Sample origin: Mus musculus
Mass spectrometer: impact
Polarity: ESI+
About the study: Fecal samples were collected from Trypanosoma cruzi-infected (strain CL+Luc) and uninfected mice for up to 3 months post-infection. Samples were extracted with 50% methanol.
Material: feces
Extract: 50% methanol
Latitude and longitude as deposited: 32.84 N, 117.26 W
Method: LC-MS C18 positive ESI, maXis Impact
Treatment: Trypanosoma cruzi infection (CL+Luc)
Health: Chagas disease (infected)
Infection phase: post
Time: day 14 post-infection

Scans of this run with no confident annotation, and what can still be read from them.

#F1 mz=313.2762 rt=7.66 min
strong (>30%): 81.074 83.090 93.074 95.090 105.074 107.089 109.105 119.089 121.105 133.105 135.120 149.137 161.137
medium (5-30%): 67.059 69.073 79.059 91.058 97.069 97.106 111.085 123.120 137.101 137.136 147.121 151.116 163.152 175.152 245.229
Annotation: Ion formula probably C19H37O3+. A better scan would help confirm this. Some main peaks are unassigned, so the spectrum may be mixed.

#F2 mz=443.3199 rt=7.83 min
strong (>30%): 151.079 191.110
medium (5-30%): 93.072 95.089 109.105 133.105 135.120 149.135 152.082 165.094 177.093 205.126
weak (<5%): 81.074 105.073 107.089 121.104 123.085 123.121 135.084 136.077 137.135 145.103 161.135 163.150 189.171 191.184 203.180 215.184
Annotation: Ion formula probably C28H43O4+. A better scan would help confirm this. Some main peaks are unassigned, so the spectrum may be mixed.

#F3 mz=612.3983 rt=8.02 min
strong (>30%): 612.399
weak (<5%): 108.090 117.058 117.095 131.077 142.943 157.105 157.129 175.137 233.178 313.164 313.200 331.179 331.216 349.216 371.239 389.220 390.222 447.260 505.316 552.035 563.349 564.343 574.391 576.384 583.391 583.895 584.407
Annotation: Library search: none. No formula scored well. Neutral losses: CO to 584.407, 2 H2O to 576.384.

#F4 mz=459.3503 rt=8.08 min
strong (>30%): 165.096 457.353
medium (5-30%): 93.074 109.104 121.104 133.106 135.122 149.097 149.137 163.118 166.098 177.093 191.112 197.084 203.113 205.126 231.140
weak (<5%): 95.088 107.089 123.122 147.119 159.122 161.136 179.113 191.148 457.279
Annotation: Composition C29H47O4+; not identified further. A better scan would help confirm this. Some main peaks are unassigned, so the spectrum may be mixed.

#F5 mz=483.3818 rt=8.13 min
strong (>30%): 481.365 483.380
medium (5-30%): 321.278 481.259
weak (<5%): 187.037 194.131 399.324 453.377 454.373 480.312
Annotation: Ion formula probably C30H52NaO3+. A better scan would help confirm this.

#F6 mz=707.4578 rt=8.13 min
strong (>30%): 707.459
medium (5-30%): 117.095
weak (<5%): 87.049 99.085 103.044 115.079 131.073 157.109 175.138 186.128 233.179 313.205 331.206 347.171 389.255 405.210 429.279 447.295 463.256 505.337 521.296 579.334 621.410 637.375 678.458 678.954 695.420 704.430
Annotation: Ion formula probably C34H68NaO13+. A better scan would help confirm this.

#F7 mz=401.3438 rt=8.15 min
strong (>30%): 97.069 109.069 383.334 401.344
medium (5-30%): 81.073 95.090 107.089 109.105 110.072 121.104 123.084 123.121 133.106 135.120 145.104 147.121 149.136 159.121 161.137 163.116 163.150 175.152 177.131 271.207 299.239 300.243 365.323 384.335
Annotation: Likely formula C27H44O2 ([M+H]+, ion C27H45O2+). Some main peaks are unassigned, so the spectrum may be mixed.

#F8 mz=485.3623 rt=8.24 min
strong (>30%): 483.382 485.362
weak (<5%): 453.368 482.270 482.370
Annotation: Composition C29H50NaO4+; not identified further. This ion alone may not settle the call.

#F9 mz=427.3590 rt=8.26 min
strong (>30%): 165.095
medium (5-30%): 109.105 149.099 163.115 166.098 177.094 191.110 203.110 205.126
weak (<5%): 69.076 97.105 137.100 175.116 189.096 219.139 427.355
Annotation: Ion formula probably C29H47O2+. A better scan would help confirm this. Some main peaks are unassigned, so the spectrum may be mixed.

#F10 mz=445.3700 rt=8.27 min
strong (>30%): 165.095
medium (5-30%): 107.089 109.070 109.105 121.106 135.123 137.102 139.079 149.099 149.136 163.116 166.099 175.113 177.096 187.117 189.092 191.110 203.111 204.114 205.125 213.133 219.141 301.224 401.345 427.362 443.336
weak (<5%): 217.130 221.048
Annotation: Ion formula probably C29H49O3+. A better scan would help confirm this. Some main peaks are unassigned, so the spectrum may be mixed.

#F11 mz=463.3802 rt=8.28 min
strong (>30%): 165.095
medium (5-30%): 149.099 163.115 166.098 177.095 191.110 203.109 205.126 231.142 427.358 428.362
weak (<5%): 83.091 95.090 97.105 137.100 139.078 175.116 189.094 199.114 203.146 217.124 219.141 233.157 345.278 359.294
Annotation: Ion formula probably C29H51O4+. This ion alone may not settle the call. Some main peaks are unassigned, so the spectrum may be mixed.

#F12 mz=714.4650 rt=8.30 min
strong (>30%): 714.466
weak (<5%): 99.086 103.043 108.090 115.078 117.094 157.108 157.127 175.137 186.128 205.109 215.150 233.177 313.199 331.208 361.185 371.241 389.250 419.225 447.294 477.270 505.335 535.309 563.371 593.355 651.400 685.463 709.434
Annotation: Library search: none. No formula scored well.

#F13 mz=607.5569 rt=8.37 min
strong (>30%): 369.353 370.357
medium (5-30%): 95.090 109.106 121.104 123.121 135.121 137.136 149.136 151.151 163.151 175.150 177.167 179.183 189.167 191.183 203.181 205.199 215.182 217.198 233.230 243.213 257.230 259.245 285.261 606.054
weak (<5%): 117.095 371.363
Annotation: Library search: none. No formula scored well.

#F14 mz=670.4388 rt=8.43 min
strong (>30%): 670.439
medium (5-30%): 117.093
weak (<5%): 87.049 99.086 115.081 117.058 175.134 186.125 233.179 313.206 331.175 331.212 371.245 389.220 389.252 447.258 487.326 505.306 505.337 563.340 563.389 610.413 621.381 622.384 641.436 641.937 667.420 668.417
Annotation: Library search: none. No formula scored well.

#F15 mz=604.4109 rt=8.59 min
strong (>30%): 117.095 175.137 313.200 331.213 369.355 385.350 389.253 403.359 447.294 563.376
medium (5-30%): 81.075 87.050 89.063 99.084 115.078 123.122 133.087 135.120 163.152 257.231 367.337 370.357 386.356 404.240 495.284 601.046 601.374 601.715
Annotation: Ion formula probably C28H62NO10S+. This spectrum alone may not be enough to confirm it.

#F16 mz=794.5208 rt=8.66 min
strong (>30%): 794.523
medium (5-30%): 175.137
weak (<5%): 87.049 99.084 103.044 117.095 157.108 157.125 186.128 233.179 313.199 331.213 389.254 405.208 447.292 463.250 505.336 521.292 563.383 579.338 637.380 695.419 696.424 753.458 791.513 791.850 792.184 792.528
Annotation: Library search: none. No formula scored well.

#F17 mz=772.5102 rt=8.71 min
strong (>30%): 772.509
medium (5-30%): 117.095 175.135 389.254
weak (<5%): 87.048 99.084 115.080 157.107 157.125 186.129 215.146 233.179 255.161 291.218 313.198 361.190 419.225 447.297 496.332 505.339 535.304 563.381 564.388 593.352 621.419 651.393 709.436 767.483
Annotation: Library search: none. No formula scored well.

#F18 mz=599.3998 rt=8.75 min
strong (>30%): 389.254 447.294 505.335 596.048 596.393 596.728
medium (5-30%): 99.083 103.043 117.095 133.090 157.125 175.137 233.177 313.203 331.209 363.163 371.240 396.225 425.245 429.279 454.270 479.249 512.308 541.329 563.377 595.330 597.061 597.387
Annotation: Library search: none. No formula scored well.

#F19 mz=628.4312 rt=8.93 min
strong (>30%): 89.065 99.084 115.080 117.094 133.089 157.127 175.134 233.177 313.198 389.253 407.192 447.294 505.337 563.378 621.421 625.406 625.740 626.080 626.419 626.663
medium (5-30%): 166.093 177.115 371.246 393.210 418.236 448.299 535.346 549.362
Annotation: Likely siloxane background ion. A better scan would help confirm this. (p = 0.93)
